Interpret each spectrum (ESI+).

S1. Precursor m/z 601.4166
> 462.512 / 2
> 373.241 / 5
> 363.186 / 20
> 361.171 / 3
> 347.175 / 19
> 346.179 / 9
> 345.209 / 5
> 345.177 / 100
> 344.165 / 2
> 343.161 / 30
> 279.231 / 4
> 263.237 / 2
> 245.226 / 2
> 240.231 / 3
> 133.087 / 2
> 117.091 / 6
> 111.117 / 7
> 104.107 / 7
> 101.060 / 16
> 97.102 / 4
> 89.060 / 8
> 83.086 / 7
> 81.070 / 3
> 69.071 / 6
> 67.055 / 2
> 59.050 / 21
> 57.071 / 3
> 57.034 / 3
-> Small ions: 117.091 C6H13O2+, 111.117 C8H15+, 104.107 C5H14NO+, 101.060 C5H9O2+, 89.060 C4H9O2+, 83.086 C6H11+, 69.071 C5H9+. It comes off at 34.4 min.

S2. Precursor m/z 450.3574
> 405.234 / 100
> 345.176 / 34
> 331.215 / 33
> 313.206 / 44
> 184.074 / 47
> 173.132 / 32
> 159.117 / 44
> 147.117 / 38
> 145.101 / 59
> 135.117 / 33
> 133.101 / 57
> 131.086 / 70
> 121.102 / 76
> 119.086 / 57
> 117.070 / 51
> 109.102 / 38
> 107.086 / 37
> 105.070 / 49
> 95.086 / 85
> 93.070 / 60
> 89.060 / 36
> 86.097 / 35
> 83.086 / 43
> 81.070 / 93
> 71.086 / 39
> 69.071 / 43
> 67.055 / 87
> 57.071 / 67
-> Small ions: 173.132 C13H17+, 159.117 C12H15+, 147.117 C11H15+, 145.101 C11H13+, 135.117 C10H15+, 133.101 C10H13+, 131.086 C10H11+, 121.102 C9H13+, 119.086 C9H11+, 117.070 C9H9+, 109.102 C8H13+, 107.086 C8H11+, 105.070 C8H9+, 95.086 C7H11+, 93.070 C7H9+, 89.060 C4H9O2+, 86.097 C5H12N+, 83.086 C6H11+, 81.070 C6H9+, 71.086 C5H11+, 69.071 C5H9+, 67.055 C5H7+. Often a marker: 89.060 (polyethylene glycol unit); isomers are possible. It comes off at 34.4 min.

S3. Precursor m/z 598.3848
> 598.383 / 6 = C30H58NNaO7P+ (precursor)
> 540.313 / 10
> 539.311 / 86 = C27H49NaO7P+ (C3H9N lost)
> 495.286 / 3
> 393.336 / 7 = C23H46NaO3+
> 345.180 / 8 = C15H31NaO5P+
> 343.161 / 2
> 184.073 / 5
> 146.982 / 26 = C2H5NaO4P+
> 104.107 / 100 = C5H14NO+
> 101.060 / 3
> 95.086 / 2
> 90.977 / 5
> 86.097 / 19 = C5H12N+
> 81.070 / 2
> 71.086 / 2
> 59.050 / 24 = C3H7O+
-> Tentatively the lipid LPC 22:2 (C30H58NO7P, [M+Na]+). It comes off at 34.5 min.

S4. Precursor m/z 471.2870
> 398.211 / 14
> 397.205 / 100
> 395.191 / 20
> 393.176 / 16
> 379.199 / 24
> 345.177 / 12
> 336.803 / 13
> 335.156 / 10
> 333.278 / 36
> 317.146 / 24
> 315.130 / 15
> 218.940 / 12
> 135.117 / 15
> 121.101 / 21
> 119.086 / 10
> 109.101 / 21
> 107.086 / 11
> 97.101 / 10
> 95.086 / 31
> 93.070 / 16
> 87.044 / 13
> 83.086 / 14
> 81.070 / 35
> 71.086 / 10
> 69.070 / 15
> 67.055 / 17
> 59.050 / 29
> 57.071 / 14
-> Ion formula probably C27H44KO4+. Another ion of the same compound would help confirm this. It comes off at 34.5 min.

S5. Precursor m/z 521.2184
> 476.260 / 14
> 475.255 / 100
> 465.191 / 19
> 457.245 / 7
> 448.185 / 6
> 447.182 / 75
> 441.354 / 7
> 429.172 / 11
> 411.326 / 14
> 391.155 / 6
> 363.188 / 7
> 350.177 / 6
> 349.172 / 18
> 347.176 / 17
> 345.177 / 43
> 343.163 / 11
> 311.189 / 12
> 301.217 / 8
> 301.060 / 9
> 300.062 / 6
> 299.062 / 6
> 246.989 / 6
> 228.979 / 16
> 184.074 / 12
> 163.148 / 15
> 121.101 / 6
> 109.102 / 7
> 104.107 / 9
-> Small ions: 163.148 C12H19+, 121.101 C9H13+, 109.102 C8H13+, 104.107 C5H14NO+. It comes off at 34.5 min.

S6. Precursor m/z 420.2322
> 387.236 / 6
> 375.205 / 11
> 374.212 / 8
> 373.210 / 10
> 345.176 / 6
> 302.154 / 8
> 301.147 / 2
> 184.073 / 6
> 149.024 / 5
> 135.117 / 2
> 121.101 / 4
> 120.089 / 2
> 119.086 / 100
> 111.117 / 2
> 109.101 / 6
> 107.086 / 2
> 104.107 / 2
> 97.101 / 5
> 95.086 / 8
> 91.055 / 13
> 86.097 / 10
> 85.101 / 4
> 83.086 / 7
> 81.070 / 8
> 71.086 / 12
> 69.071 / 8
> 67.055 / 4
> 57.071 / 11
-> Small ions: 119.086 C9H11+, 109.101 C8H13+, 95.086 C7H11+, 91.055 C7H7+, 86.097 C5H12N+, 83.086 C6H11+, 81.070 C6H9+, 71.086 C5H11+, 69.071 C5H9+. It comes off at 34.5 min.

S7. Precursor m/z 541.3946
> 513.105 / 9
> 495.091 / 5
> 421.207 / 10
> 369.177 / 11
> 317.144 / 3
> 274.954 / 3
> 133.086 / 5 = C6H13O3+
> 117.091 / 21 = C6H13O2+
> 115.076 / 5 = C6H11O2+
> 104.107 / 10
> 101.060 / 18 = C5H9O2+
> 95.086 / 3
> 90.977 / 3
> 89.060 / 12 = C4H9O2+
> 87.045 / 2
> 85.102 / 2
> 81.070 / 5 = C6H9+
> 71.086 / 5 = C5H11+
> 69.070 / 2
> 67.055 / 3
> 59.050 / 100 = C3H7O+
> 57.071 / 4 = C4H9+
> 57.034 / 10 = C3H5O+
-> [M+H]+ of C27H56O10; best candidate, uncertain: PPG (9), CC(O)COC(C)COC(C)COC(C)COC(C)COC(C)COC(C)COC(C)COC(C)CO. It comes off at 34.5 min.
Ranked candidates for C27H56O10 [M+H]+: 0.69 PPG (9), CC(O)COC(C)COC(C)COC(C)COC(C)COC(C)COC(C)COC(C)COC(C)CO; 0.31 other

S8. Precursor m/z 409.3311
> 318.288 / 11
> 317.284 / 100 = C22H37O+ (C3H8O3 lost)
> 299.273 / 21
> 250.178 / 10
> 177.164 / 11 = C13H21+
> 173.133 / 11 = C13H17+
> 149.133 / 11 = C11H17+
> 145.101 / 13 = C11H13+
> 135.117 / 25 = C10H15+
> 133.101 / 10 = C10H13+
> 131.085 / 18 = C10H11+
> 123.117 / 19 = C9H15+
> 121.101 / 31 = C9H13+
> 109.101 / 34 = C8H13+
> 107.086 / 18 = C8H11+
> 105.070 / 11 = C8H9+
> 101.060 / 68 = C5H9O2+
> 97.102 / 15 = C7H13+
> 95.086 / 53 = C7H11+
> 93.070 / 15 = C7H9+
> 83.086 / 15 = C6H11+
> 81.070 / 48 = C6H9+
> 81.019 / 20 = CH5O4+
> 71.086 / 13 = C5H11+
> 69.071 / 17 = C5H9+
> 67.055 / 25 = C5H7+
> 59.050 / 11 = C3H7O+
> 57.071 / 15 = C4H9+
-> C25H45O4+; most likely C25H44O4 as [M+H]+. No structure assigned. It comes off at 34.6 min.

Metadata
Organism: Bathymodiolus azoricus
MS platform: Q Exactive
Preparation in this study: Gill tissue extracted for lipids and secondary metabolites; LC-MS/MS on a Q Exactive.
Material: gill tissue
Data set: Bathymodiolus comp
Tags: metabolomics
